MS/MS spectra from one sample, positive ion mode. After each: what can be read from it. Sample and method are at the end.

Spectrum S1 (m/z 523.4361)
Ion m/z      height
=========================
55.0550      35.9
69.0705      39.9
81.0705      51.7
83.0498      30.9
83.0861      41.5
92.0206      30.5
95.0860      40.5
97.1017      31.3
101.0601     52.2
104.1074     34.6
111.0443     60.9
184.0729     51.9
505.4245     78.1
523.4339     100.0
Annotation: Small ions: 111.0443 C6H7O2+, 104.1074 C5H14NO+, 101.0601 C5H9O2+, 97.1017 C7H13+, 95.0860 C7H11+, 83.0861 C6H11+, 83.0498 C5H7O+, 81.0705 C6H9+, 69.0705 C5H9+. Often a marker: 104.1074 (choline); isomers are possible. Elutes at 7.4 min.

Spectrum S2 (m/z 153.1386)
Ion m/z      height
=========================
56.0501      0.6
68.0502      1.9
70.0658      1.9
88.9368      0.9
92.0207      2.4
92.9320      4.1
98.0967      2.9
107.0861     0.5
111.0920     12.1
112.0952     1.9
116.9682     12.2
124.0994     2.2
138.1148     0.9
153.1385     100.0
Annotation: Ion formula C9H17N2+; adduct and structure open. Elutes at 7.7 min.
Annotated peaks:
  56.0501 C3H6N+ (loss of C6H11N)
  68.0502 C4H6N+ (loss of C5H11N)
  70.0658 C4H8N+ (loss of C5H9N)
  98.0967 C6H12N+ (loss of C3H5N)
  107.0861 C8H11+ (loss of CH6N2)
  111.0920 C6H11N2+ (loss of C3H6)
  153.1385 C9H17N2+ precursor

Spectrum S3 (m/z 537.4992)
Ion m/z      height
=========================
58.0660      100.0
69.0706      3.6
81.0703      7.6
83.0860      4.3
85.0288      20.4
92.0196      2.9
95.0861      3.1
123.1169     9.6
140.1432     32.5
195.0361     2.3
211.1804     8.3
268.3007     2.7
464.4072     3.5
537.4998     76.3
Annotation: Small ions: 140.1432 C9H18N+, 123.1169 C9H15+, 85.0288 C4H5O2+, 81.0703 C6H9+. Elutes at 8.3 min.

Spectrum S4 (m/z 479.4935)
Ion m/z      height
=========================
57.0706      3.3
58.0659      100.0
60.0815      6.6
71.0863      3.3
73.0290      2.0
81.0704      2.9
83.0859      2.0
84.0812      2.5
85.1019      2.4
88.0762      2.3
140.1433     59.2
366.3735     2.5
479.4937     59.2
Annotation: Small ions: 140.1433 C9H18N+, 60.0815 C3H10N+. Elutes at 8.1 min.

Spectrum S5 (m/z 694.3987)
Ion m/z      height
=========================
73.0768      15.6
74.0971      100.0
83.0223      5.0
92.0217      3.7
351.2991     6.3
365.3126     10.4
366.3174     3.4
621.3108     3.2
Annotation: Small ions: 74.0971 C4H12N+, 73.0768 C3H9N2+. Elutes at 7.0 min.

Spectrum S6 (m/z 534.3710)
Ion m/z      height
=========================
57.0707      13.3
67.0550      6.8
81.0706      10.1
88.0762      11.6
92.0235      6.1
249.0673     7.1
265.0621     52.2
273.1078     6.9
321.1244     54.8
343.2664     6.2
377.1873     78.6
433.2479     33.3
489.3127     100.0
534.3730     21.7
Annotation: Small ions: 88.0762 C4H10NO+, 81.0706 C6H9+. Elutes at 7.7 min.

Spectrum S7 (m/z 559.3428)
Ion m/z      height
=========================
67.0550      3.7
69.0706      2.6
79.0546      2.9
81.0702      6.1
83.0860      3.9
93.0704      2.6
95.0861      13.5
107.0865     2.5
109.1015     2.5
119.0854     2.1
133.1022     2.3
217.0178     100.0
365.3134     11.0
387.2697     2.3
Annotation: Small ions: 95.0861 C7H11+, 81.0702 C6H9+. Elutes at 7.1 min.

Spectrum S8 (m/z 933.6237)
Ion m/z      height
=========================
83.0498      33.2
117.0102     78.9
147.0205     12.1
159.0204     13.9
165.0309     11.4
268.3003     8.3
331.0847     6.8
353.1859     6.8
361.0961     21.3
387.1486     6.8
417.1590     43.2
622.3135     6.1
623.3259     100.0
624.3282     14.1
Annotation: Small ions: 83.0498 C5H7O+. Elutes at 7.1 min.

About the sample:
Species: Homo sapiens
MS platform: Q-Exactive MS
Study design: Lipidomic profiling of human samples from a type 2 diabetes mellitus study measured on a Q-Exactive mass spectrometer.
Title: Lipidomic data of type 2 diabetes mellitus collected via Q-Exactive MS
